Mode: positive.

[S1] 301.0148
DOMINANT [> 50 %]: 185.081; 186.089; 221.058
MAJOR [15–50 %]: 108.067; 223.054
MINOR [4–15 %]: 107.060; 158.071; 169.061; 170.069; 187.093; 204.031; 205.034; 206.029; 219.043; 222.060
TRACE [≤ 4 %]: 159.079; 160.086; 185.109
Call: Mass differences fit SO3 to 221.058. Ranked ion formulas (unconfirmed): C10H10ClN4O3S+ (score 0.16, explains 78%). It comes off at 0.6 min.

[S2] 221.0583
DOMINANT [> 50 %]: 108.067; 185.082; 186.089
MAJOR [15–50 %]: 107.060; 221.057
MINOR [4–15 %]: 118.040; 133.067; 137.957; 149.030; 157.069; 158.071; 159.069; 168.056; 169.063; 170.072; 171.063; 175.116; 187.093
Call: Ion C10H10ClN4+, likely [M+H]+ of C10H9ClN4; structure open. Estimated probability 0.75. It comes off at 0.7 min.
Possible structures for C10H9ClN4 [M+H]+ (probability): 4-N-(6-chloropyridazin-3-yl)benzene-1,4-diamine, Nc1ccc(Nc2ccc(Cl)nn2)cc1 22% | not listed 78%
Peak assignments: 107.060 = C6H7N2+ (C4H3ClN2 lost) | 158.071 = C9H8N3+ (CH2ClN lost) | 170.072 = C10H8N3+ (H2ClN lost) | 185.082 = C10H9N4+ (HCl lost) | 221.057 = C10H10ClN4+ (precursor)

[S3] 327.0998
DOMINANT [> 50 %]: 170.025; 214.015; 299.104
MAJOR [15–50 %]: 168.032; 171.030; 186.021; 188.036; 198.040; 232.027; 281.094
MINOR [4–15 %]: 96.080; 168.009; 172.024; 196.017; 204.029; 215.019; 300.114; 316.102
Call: Mass differences fit CO to 299.104, CH2O2 to 281.094. Ranked ion formulas (unconfirmed): C14H19N2O5S+ (score 0.71, explains 90%). If right, neutral C14H18N2O5S, [M+H]+. Assuming C14H19N2O5S+: peaks explained: 299.104 C13H19N2O4S+, 281.094 C13H17N2O3S+, 232.027 C8H10NO5S+, 214.015 C8H8NO4S+, 204.029 C10H6NO4+, 198.040 C8H8NO5+, 188.036 C7H10NO3S+, 186.021 C7H8NO3S+, 172.024 C6H6NO5+, 170.025 C7H8NO2S+, 168.032 C4H10NO4S+, 96.080 C6H10N+. It comes off at 1.0 min.

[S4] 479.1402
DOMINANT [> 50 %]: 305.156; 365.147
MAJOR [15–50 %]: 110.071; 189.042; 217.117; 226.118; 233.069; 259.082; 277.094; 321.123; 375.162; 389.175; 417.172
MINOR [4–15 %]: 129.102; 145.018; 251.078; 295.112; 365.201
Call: No annotation. It comes off at 2.4 min.

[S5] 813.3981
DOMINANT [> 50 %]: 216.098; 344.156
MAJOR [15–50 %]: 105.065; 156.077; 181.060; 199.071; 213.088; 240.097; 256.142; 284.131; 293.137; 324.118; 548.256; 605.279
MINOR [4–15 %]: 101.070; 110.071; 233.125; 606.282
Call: Small ions: 105.065 C3H9N2O2+, 101.070 C4H9N2O+. It comes off at 2.8 min.

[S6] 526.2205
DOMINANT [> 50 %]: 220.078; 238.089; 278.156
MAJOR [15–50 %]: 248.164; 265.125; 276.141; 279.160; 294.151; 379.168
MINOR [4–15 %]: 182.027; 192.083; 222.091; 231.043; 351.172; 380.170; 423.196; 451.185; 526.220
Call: Tentative composition C24H36N3O8S+. Estimated probability 0.65. It comes off at 3.2 min.
Peak assignments: 192.083 = C11H14NS+ | 220.078 = C12H14NOS+ | 248.164 = C15H22NO2+ | 379.168 = C19H27N2O4S+ (C5H9NO4 lost) | 423.196 = C21H31N2O5S+ (C3H5NO3 lost) | 451.185 = C22H31N2O6S+ (C2H5NO2 lost) | 526.220 = C24H36N3O8S+ (precursor)

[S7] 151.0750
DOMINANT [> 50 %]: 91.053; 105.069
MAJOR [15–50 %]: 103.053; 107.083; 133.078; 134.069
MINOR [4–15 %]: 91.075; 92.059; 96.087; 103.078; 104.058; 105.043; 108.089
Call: Tentative composition C9H11O2+. A better scan would help confirm this. Estimated probability 0.80. It comes off at 3.5 min.
Peak assignments: 91.053 = C7H7+ (C2H4O2 lost) | 103.053 = C8H7+ (CH4O2 lost) | 105.069 = C8H9+ (CH2O2 lost)

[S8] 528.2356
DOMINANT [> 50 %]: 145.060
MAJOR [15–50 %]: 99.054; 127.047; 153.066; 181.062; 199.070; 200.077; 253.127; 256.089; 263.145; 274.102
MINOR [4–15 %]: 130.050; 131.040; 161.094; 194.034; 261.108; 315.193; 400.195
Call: Ion C24H38N3O8S+, likely [M+H]+ of C24H37N3O8S; structure open. Likely class: Carboxylic acids and derivatives. Estimated probability 0.88. It comes off at 3.5 min.
Possible structures for C24H37N3O8S [M+H]+ (probability): CC(C)(C)c1cc(S(=O)CC(NC(=O)CCC(N)C(=O)O)C(=O)NCC(=O)O)cc(C(C)(C)C)c1O (in silico) 21% | not listed 79%
Peak assignments: 99.054 = C4H7N2O+ | 130.050 = C5H8NO3+ | 145.060 = C5H9N2O3+ | 153.066 = C7H9N2O2+ | 161.094 = C11H13O+ | 181.062 = C5H13N2O3S+ | 199.070 = C8H11N2O4+ | 200.077 = C5H14NO7+ | 256.089 = C14H14N3S+ | 261.108 = C10H17N2O6+ | 263.145 = C16H23OS+

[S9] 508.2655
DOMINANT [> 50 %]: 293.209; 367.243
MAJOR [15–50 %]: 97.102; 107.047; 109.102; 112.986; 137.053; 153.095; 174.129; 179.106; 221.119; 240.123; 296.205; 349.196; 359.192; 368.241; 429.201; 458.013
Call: Mass differences fit C2H8NO4P to 367.243. Small ions: 109.102 C8H13+, 97.102 C7H13+. It comes off at 3.7 min.

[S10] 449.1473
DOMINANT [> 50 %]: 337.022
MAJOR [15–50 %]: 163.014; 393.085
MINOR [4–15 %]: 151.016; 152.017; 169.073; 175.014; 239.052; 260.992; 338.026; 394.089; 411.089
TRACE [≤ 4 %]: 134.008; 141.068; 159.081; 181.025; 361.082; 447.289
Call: Tentative composition C19H31O8P2+. A better scan would help confirm this. Estimated probability 0.71. It comes off at 4.1 min.
Possible structures for C19H30O8P2 [M+H]+ (probability): CC(C)(C)c1ccc(OP2(=O)OCC3(COP(=O)(O)OC3)CO2)c(C(C)(C)C)c1 32% | not listed 68%
Peak assignments: 163.014 = C5H8O4P+ | 175.014 = C6H8O4P+ | 260.992 = C5H11O8P2+ (C14H20 lost) | 337.022 = C11H15O8P2+ (C8H16 lost) | 393.085 = C15H23O8P2+ (C4H8 lost)

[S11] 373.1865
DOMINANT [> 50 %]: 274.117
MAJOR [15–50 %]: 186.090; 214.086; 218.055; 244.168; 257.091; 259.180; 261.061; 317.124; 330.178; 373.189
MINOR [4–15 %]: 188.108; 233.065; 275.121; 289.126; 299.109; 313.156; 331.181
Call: Probably not a sample metabolite as such: calcium adduct ion, CaC15H31N3O5+. Estimated probability 0.74. It comes off at 4.1 min.

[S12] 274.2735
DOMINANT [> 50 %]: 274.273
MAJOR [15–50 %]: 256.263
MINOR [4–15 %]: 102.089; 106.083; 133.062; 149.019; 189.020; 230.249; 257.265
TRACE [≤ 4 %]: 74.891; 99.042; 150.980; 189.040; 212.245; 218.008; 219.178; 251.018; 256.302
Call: Tentative composition C16H36NO2+. It comes off at 4.2 min.

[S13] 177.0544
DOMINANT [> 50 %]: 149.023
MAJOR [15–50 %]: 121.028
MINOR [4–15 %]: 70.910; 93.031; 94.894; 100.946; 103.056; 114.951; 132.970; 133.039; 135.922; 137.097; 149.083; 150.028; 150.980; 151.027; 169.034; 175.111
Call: Ion C10H9O3+, likely [M+H]+ of C10H8O3; structure open. Estimated probability 0.83. It comes off at 4.2 min.
Peak assignments: 121.028 = C7H5O2+ (C3H4O lost) | 149.023 = C8H5O3+ (C2H4 lost)

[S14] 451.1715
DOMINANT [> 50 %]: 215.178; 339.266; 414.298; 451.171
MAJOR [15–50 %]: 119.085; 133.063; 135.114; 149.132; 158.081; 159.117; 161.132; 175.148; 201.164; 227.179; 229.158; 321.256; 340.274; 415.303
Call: Tentative composition C24H28NaO7+. Another ion of the same compound would help confirm this. Estimated probability 0.63. It comes off at 4.2 min.
Peak assignments: 119.085 = C9H11+ | 149.132 = C11H17+ | 159.117 = C12H15+ | 161.132 = C12H17+ | 175.148 = C13H19+ | 201.164 = C15H21+ | 215.178 = C16H23+ | 227.179 = C17H23+ | 229.158 = C16H21O+ | 451.171 = C24H28NaO7+ (precursor)

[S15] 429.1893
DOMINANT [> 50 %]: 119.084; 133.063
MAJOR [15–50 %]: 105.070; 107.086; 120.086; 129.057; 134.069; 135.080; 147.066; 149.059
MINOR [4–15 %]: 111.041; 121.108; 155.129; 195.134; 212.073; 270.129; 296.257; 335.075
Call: Tentative composition C24H29O7+. It comes off at 4.2 min.

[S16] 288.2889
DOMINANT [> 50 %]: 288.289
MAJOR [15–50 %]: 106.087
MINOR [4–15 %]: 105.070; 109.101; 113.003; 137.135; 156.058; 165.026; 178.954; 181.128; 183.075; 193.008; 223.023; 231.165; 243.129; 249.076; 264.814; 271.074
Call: Tentative composition C17H38NO2+. It comes off at 4.5 min.

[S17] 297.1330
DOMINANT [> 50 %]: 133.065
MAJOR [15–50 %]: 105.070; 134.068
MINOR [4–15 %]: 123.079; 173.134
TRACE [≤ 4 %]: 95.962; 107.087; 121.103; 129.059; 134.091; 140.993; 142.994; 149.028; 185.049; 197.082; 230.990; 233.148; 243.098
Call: Tentative composition C15H21O6+. A better scan would help confirm this. Estimated probability 0.76. It comes off at 4.5 min.
Peak assignments: 105.070 = C8H9+ (C7H12O6 lost) | 123.079 = C8H11O+ (C7H10O5 lost) | 133.065 = C9H9O+ (C6H12O5 lost)

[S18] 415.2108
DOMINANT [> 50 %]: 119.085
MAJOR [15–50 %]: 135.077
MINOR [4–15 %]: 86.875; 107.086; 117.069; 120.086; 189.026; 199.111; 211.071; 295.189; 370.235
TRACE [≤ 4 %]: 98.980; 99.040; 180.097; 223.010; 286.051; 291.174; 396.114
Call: Ion C24H31O6+, likely [M+H]+ of C24H30O6; structure open. Estimated probability 0.77. It comes off at 4.7 min.
Peak assignments: 107.086 = C8H11+ | 117.069 = C9H9+ | 119.085 = C9H11+ | 199.111 = C14H15O+ | 295.189 = C17H27O4+ (C7H4O2 lost)

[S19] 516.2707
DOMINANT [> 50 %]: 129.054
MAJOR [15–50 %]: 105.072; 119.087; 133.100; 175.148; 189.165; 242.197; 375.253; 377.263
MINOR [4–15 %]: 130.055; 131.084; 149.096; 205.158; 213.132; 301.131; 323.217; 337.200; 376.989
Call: Mass differences fit C2H8NO4P to 375.253. It comes off at 4.8 min.

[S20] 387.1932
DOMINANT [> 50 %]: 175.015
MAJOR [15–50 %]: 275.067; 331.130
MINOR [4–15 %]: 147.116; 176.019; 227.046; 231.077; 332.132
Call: Tentative composition C19H32O6P+. Estimated probability 0.66. It comes off at 4.9 min.
Possible structures for C19H31O6P [M+H]+ (probability): CC(C)(C)c1ccc(OP2(=O)OCC(CO)(CO)CO2)c(C(C)(C)C)c1 (in silico) 18% | not listed 82%
Peak assignments: 147.116 = C11H15+ | 175.015 = C6H8O4P+ | 227.046 = C10H12O4P+ (C9H20O2 lost) | 231.077 = C10H16O4P+ (C9H16O2 lost) | 275.067 = C11H16O6P+ (C8H16 lost) | 331.130 = C15H24O6P+ (C4H8 lost)

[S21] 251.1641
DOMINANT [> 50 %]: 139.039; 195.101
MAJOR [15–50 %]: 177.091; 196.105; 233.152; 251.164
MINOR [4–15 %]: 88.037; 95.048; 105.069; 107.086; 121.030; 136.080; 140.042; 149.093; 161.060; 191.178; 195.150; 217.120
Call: [M+H]+ of C15H22O3; best candidate, uncertain: 3,5-Di-Tert-Butyl-4-Hydroxybenzoic Acid, CC(C)(C)c1cc(C(=O)O)cc(C(C)(C)C)c1O. Likely class: Benzene and substituted derivatives. Estimated probability 0.69. It comes off at 5.1 min.
Possible structures for C15H22O3 [M+H]+ (probability): 3,5-Di-Tert-Butyl-4-Hydroxybenzoic Acid, CC(C)(C)c1cc(C(=O)O)cc(C(C)(C)C)c1O 69% | not listed 31%
Peak assignments: 95.048 = C6H7O+ (C9H16O2 lost) | 105.069 = C8H9+ (C7H14O3 lost) | 107.086 = C8H11+ (C7H12O3 lost) | 139.039 = C7H7O3+ (C8H16 lost) | 177.091 = C11H13O2+ (C4H10O lost) | 195.101 = C11H15O3+ (C4H8 lost) | 217.120 = C14H17O2+ (CH6O lost) | 233.152 = C15H21O2+ (H2O lost) | 251.164 = C15H23O3+ (precursor)

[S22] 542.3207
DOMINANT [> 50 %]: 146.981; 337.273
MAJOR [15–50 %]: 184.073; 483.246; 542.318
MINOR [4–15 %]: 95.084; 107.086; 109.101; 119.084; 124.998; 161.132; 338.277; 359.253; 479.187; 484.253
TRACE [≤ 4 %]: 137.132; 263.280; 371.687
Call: Ion C26H50NNaO7P+, likely [M+Na]+ of C26H50NO7P; structure open. Likely class: Glycerophospholipids. Estimated probability 0.94. It comes off at 5.5 min.
Peak assignments: 95.084 = C7H11+ | 107.086 = C8H11+ | 109.101 = C8H13+ | 146.981 = C2H5NaO4P+ | 161.132 = C12H17+ | 337.273 = C21H37O3+ | 359.253 = C21H36NaO3+ (C5H14NO4P lost) | 483.246 = C23H41NaO7P+ (C3H9N lost) | 542.318 = C26H50NNaO7P+ (precursor)

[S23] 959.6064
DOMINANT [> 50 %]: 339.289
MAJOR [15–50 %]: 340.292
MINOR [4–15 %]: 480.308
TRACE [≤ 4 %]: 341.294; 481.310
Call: Tentative composition C46H93N2O14P2+. Likely class: Glycerophospholipids. Estimated probability 0.80. It comes off at 6.0 min.

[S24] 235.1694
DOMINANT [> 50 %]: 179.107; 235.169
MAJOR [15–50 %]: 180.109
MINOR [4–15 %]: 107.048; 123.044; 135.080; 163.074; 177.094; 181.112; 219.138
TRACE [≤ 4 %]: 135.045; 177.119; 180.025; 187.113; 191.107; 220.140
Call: Likely 3,5-Ditert-butyl-4-hydroxybenzaldehyde, CC(C)(C)c1cc(C=O)cc(C(C)(C)C)c1O (C15H22O2, [M+H]+). Estimated probability 0.87. It comes off at 6.1 min.
Possible structures for C15H22O2 [M+H]+ (probability): 3,5-Ditert-butyl-4-hydroxybenzaldehyde, CC(C)(C)c1cc(C=O)cc(C(C)(C)C)c1O 87% | 3,5-Di-tert-butylsalicylaldehyde, CC(C)(C)c1cc(C=O)c(O)c(C(C)(C)C)c1 5% | not listed 8%
Peak assignments: 107.048 = C7H7O+ (C8H16O lost) | 123.044 = C7H7O2+ (C8H16 lost) | 135.080 = C9H11O+ (C6H12O lost) | 163.074 = C10H11O2+ (C5H12 lost) | 179.107 = C11H15O2+ (C4H8 lost) | 219.138 = C14H19O2+ (CH4 lost) | 235.169 = C15H23O2+ (precursor)

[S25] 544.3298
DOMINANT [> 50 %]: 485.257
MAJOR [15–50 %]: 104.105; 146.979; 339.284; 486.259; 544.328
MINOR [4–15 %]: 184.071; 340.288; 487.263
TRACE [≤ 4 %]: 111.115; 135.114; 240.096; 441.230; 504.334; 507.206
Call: Mass differences fit C3H9N to 485.257. Small ions: 104.105 C5H14NO+. Often a marker: 104.105 (choline); isomers are possible. It comes off at 6.2 min.

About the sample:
Sample origin: Homo sapiens
MS platform: maXis
Material: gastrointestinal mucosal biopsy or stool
Method: organic extract, maXis
Data set: Human dataset
Tags: Human, Gastrointestinal tract
